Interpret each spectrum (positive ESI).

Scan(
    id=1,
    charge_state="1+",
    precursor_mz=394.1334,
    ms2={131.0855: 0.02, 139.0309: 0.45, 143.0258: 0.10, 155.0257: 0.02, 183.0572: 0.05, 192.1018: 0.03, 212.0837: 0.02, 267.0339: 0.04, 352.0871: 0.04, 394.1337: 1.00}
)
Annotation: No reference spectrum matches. Formula candidates: C21H26Cl2NO2+, score 0.69; C20H26ClNO3P+, score 0.10. The first would be C21H25Cl2NO2 as [M+H]+. Under C21H26Cl2NO2+: fragment formulas: 352.0871 C18H20Cl2NO2+, 267.0339 C14H13Cl2O+, 192.1018 C11H14NO2+, 183.0572 C10H12ClO+, 155.0257 C8H8ClO+, 143.0258 C7H8ClO+, 139.0309 C8H8Cl+, 131.0855 C10H11+. Eluted at 6.8 min.

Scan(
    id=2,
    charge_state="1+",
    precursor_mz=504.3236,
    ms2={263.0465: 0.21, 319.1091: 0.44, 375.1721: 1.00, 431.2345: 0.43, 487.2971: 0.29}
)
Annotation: Tentatively CC(C)(C)c1cc2c(c(C(C)(C)C)c1)OP(=O)(O)Oc1c(cc(C(C)(C)C)cc1C(C)(C)C)C2 (C29H43O4P, [M+NH4]+). Eluted at 6.7 min.
Structure candidates for C29H43O4P [M+NH4]+, most likely first: CC(C)(C)c1cc2c(c(C(C)(C)C)c1)OP(=O)(O)Oc1c(cc(C(C)(C)C)cc1C(C)(C)C)C2: 0.63; something else: 0.37
Peak formulas, by exact mass: 263.0465 C13H12O4P+; 319.1091 C17H20O4P+; 375.1721 C21H28O4P+; 431.2345 C25H36O4P+ loss of C4H11N; 487.2971 C29H44O4P+ loss of NH3

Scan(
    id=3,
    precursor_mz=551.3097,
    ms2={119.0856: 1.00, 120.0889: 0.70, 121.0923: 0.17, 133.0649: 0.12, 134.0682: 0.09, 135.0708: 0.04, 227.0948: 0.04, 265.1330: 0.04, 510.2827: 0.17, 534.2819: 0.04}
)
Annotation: Tentative composition C28H49NaO7P+. This ion alone may not settle the call. Eluted at 6.5 min.
Peak formulas, by exact mass: 119.0856 C9H11+; 133.0649 C9H9O+

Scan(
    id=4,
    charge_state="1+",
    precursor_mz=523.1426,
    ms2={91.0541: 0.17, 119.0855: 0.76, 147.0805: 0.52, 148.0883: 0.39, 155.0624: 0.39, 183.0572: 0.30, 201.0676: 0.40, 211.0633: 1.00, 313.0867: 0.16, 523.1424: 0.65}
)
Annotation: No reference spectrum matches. Formula: undetermined. Small ions: 119.0855 C9H11+, 91.0541 C7H7+. Commonly read as 91.0541 (benzyl or tropylium), though other structures fit. Eluted at 6.6 min.

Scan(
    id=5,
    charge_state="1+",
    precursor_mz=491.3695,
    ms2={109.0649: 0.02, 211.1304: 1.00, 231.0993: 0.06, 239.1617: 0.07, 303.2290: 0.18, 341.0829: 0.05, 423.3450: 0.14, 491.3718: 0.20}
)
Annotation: Tentative composition C28H52NaO5+. A better scan would help confirm this. Eluted at 6.9 min.
Peak formulas, by exact mass: 211.1304 C10H20NaO3+; 239.1617 C12H24NaO3+; 303.2290 C18H32NaO2+; 491.3718 C28H52NaO5+ (precursor)

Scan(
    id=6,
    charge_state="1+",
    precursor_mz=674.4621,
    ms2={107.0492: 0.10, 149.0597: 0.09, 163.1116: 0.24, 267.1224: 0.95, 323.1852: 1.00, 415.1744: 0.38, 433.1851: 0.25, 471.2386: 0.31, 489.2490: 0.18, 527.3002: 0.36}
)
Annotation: Likely CC(C)(C)c1cc(CCC(=O)OCC(CO)(CO)COC(=O)CCc2cc(C(C)(C)C)c(O)c(C(C)(C)C)c2)cc(C(C)(C)C)c1O (C39H60O8, [M+NH4]+). Eluted at 6.4 min.
Structure candidates for C39H60O8 [M+NH4]+, most likely first: CC(C)(C)c1cc(CCC(=O)OCC(CO)(CO)COC(=O)CCc2cc(C(C)(C)C)c(O)c(C(C)(C)C)c2)cc(C(C)(C)C)c1O: 0.77; something else: 0.23
Peak formulas, by exact mass: 107.0492 C7H7O+ hydroxybenzyl; 149.0597 C9H9O2+; 163.1116 C11H15O+; 267.1224 C14H19O5+; 323.1852 C18H27O5+; 433.1851 C23H29O8+; 489.2490 C27H37O8+

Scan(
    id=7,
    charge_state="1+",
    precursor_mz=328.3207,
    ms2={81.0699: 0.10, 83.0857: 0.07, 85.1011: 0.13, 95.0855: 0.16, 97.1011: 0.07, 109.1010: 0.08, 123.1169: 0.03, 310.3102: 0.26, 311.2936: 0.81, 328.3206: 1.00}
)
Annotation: [M+H]+ of C20H41NO2; probably NAE 18:0, CCCCCCCCCCCCCCCCCC(=O)NCCO or a near isomer. Likely class: Organonitrogen compounds. Eluted at 6.5 min.
Structure candidates for C20H41NO2 [M+H]+, most likely first: NAE 18:0, CCCCCCCCCCCCCCCCCC(=O)NCCO: 0.82; something else: 0.18
Peak formulas, by exact mass: 81.0699 C6H9+; 83.0857 C6H11+; 85.1011 C6H13+; 95.0855 C7H11+; 97.1011 C7H13+; 109.1010 C8H13+; 123.1169 C9H15+; 310.3102 C20H40NO+ loss of H2O; 311.2936 C20H39O2+ loss of NH3; 328.3206 C20H42NO2+ (precursor)

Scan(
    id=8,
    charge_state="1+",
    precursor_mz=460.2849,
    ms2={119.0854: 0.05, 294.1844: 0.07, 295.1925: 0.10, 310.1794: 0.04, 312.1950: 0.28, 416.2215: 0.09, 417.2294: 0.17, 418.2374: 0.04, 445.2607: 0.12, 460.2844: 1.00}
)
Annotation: Tentative composition C30H38NO3+. A better scan would help confirm this. Eluted at 6.9 min.
Peak formulas, by exact mass: 119.0854 C9H11+; 294.1844 C20H24NO+; 295.1925 C20H25NO+•; 310.1794 C20H24NO2+; 312.1950 C20H26NO2+; 416.2215 C27H30NO3+ loss of C3H8; 417.2294 C27H31NO3+•; 418.2374 C27H32NO3+ loss of C3H6; 445.2607 C29H35NO3+•; 460.2844 C30H38NO3+ (precursor)

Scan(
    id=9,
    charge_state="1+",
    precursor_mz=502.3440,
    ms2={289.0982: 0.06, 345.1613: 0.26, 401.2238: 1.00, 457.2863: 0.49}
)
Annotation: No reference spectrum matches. Formula candidates: C30H49NO3P+, score 0.17. Neutral losses: C2H7N to 457.2863. Eluted at 7.0 min.

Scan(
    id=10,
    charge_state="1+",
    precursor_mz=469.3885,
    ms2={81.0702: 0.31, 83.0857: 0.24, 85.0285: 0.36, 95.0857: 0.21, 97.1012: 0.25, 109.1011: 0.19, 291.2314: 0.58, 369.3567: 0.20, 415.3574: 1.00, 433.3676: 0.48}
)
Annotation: Tentative composition C28H53O5+. Eluted at 6.7 min.
Peak formulas, by exact mass: 81.0702 C6H9+; 83.0857 C6H11+; 85.0285 C4H5O2+; 95.0857 C7H11+; 97.1012 C7H13+; 109.1011 C8H13+; 415.3574 C28H47O2+ loss of 3 H2O; 433.3676 C28H49O3+ loss of 2 H2O

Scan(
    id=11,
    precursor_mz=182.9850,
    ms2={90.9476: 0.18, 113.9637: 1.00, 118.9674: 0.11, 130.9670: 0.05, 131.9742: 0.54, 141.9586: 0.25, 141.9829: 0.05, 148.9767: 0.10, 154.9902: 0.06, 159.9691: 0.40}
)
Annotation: Reads as inorganic or metal-containing ion. Eluted at 6.5 min.

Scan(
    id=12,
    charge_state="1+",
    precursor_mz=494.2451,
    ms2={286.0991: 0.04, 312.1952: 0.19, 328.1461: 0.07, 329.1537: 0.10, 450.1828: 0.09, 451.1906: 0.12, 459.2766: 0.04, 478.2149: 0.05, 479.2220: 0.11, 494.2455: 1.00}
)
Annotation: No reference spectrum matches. Formula candidates: C29H37NO4P+, score 0.15. Eluted at 7.2 min.

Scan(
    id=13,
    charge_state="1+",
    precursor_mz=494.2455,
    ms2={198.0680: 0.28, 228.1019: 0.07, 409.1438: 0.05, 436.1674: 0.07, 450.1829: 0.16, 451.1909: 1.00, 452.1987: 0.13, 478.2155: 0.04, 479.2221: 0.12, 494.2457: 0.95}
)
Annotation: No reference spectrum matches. Formula candidates: C30H37ClNO3+, score 0.09. Neutral losses: C3H6 to 452.1987. Eluted at 6.7 min.

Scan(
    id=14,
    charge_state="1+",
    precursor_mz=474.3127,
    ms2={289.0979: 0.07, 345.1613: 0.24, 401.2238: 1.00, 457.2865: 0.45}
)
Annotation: Tentative composition C28H45NO3P+. A better scan would help confirm this. Eluted at 7.0 min.
Peak formulas, by exact mass: 289.0979 C16H18O3P+; 345.1613 C20H26O3P+; 401.2238 C24H34O3P+ loss of C4H11N; 457.2865 C28H42O3P+ loss of NH3

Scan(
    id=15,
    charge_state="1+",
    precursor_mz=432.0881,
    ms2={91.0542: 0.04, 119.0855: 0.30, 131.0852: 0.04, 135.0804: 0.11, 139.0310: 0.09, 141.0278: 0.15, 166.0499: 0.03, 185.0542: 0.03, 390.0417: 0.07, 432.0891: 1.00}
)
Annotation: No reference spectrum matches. Formula: undetermined. Neutral losses: C3H6 to 390.0417. Small ions: 131.0852 C10H11+, 119.0855 C9H11+, 91.0542 C7H7+. Eluted at 7.0 min.

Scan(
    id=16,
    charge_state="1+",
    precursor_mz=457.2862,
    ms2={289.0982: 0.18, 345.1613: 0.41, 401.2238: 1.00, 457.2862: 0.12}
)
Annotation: Ion C28H42O3P+, likely [M+H]+ of C28H41O3P; structure open. Eluted at 7.0 min.
Structure candidates for C28H41O3P [M+H]+, most likely first: CC(C)(C)c1cc(C(C)(C)C)c2op(O)oc3c(C(C)(C)C)cc(C(C)(C)C)cc3c2c1: 0.27; something else: 0.73
Peak formulas, by exact mass: 289.0982 C16H18O3P+; 345.1613 C20H26O3P+; 401.2238 C24H34O3P+ loss of C4H8; 457.2862 C28H42O3P+ (precursor)

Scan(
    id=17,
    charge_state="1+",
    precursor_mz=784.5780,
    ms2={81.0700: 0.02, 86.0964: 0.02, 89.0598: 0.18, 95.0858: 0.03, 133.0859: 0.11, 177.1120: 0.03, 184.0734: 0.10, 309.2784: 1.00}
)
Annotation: Ion C40H82NO13+, likely [M+NH4]+ of C40H78O13; structure open. A better scan would help confirm this. Eluted at 6.7 min.
Structure candidates for C40H78O13 [M+NH4]+, most likely first: CCCCCCCCC=CCCCCCCCC(=O)OCCOCCOCCOCCOCCOCCOCCOCCOCCOCCOCCO (in silico): 0.16; something else: 0.84
Peak formulas, by exact mass: 89.0598 C4H9O2+; 133.0859 C6H13O3+; 184.0734 C9H12O4+•; 309.2784 C20H37O2+

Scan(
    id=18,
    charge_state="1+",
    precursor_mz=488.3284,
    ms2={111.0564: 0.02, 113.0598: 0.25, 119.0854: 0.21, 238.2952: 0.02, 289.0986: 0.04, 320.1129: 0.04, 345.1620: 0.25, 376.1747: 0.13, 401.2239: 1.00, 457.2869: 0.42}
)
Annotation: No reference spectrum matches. Formula candidates: C29H47NO3P+, score 0.20. Neutral losses: CH5N to 457.2869. Small ions: 119.0854 C9H11+, 113.0598 C6H9O2+. Eluted at 7.0 min.

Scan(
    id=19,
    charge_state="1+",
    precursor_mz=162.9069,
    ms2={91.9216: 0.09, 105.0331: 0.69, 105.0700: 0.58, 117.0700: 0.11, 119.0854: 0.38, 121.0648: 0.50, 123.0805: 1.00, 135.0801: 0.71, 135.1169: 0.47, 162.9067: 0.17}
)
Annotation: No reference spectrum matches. Formula: undetermined. Eluted at 6.8 min.

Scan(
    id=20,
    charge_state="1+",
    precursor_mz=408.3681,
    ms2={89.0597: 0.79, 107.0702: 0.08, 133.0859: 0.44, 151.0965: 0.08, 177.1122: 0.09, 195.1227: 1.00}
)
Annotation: [M+NH4]+ of C22H46O5; a weak lead is 2-[2-[2-(2-tetradecoxyethoxy)ethoxy]ethoxy]ethanol, CCCCCCCCCCCCCCOCCOCCOCCOCCO or something close to it. Eluted at 6.4 min.
Structure candidates for C22H46O5 [M+NH4]+, most likely first: 2-[2-[2-(2-tetradecoxyethoxy)ethoxy]ethoxy]ethanol, CCCCCCCCCCCCCCOCCOCCOCCOCCO: 0.65; something else: 0.35
Peak formulas, by exact mass: 107.0702 C4H11O3+; 151.0965 C6H15O4+; 195.1227 C8H19O5+

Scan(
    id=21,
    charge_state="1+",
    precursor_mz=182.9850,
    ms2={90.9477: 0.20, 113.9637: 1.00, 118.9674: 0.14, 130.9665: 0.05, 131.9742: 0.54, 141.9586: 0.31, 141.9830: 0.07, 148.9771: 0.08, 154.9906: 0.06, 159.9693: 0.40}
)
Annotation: Reads as inorganic or metal-containing ion. Eluted at 7.2 min.

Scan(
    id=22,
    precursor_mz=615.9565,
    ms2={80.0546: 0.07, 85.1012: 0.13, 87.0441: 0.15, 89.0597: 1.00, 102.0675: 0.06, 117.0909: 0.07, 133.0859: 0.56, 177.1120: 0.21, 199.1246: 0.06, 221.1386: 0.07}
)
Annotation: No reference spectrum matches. Formula: undetermined. Small ions: 133.0859 C6H13O3+, 89.0597 C4H9O2+, 87.0441 C4H7O2+, 85.1012 C6H13+. Commonly read as 133.0859 (polyethylene glycol unit), 89.0597 (polyethylene glycol unit), though other structures fit. Eluted at 7.2 min.

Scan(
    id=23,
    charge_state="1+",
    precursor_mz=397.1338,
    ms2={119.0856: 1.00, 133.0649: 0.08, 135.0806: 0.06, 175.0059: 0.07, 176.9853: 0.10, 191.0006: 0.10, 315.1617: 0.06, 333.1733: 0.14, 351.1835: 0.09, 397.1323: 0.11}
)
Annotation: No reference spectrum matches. Formula: undetermined. Small ions: 135.0806 C9H11O+, 119.0856 C9H11+. Eluted at 6.7 min.

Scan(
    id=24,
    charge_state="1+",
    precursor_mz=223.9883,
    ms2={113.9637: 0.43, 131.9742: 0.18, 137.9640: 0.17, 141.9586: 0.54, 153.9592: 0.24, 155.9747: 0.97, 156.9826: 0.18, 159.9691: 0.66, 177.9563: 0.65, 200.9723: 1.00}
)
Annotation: Reads as inorganic or metal-containing ion. Eluted at 7.1 min.

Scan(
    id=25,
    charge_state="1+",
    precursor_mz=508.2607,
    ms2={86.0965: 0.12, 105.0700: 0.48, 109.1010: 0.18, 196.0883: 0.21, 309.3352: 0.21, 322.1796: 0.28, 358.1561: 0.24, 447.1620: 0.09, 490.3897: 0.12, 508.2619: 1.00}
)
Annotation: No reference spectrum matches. Formula: undetermined. Small ions: 109.1010 C8H13+, 105.0700 C8H9+, 86.0965 C5H12N+. Commonly read as 86.0965 (leucine or isoleucine immonium), though other structures fit. Eluted at 6.8 min.

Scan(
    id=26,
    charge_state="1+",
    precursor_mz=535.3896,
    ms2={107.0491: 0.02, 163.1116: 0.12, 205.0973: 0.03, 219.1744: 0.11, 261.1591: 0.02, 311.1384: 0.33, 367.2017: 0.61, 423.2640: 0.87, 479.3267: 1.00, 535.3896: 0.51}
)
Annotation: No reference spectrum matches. Formula candidates: C34H51N2O3+, score 0.57. Under C34H51N2O3+: assigned ions: 479.3267 C30H43N2O3+, 423.2640 C26H35N2O3+, 367.2017 C22H27N2O3+, 311.1384 C18H19N2O3+, 219.1744 C15H23O+, 163.1116 C11H15O+. Neutral losses: C4H8 to 479.3267. Eluted at 6.8 min.

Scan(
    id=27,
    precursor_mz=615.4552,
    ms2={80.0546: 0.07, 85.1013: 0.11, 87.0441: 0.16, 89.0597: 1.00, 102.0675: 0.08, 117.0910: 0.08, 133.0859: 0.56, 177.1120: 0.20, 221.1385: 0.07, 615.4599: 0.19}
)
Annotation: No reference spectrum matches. Formula: undetermined. Small ions: 133.0859 C6H13O3+, 117.0910 C6H13O2+, 89.0597 C4H9O2+, 87.0441 C4H7O2+, 85.1013 C6H13+. Commonly read as 133.0859 (polyethylene glycol unit), 89.0597 (polyethylene glycol unit), though other structures fit. Eluted at 7.1 min.

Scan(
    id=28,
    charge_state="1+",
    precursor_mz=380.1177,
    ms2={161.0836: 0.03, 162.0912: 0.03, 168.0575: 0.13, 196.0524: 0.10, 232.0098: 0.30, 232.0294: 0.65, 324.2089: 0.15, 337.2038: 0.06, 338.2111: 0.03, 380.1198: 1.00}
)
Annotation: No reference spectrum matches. Formula candidates: C14H22NO11+, score 0.48. Eluted at 6.4 min.

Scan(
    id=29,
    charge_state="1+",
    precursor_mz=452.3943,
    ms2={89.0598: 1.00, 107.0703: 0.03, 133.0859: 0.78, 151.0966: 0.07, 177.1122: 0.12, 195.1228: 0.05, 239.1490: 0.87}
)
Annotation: [M+NH4]+ of C24H50O6; probably CCCCCCCCCCCCCCOCCOCCOCCOCCOCCO or a near isomer. Eluted at 6.3 min.
Structure candidates for C24H50O6 [M+NH4]+, most likely first: CCCCCCCCCCCCCCOCCOCCOCCOCCOCCO: 0.75; something else: 0.25
Peak formulas, by exact mass: 151.0966 C6H15O4+; 195.1228 C8H19O5+; 239.1490 C10H23O6+

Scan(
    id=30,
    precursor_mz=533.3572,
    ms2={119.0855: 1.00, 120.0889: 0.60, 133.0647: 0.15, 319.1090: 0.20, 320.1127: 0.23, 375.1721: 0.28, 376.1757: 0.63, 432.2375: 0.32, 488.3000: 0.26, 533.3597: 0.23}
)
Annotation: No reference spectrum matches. Formula candidates: C30H49N2O6+, score 0.18. Neutral losses: C2H7N to 488.3000. Small ions: 119.0855 C9H11+. Eluted at 6.5 min.

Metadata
Species: Homo sapiens
Mass spectrometer: Q Exactive
Extract: methanol-water (1:1)
Material: tooth powder
Method: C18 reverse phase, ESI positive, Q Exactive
Clinical group: no disease reported
Data set: phase2 1000 teeth
Accession: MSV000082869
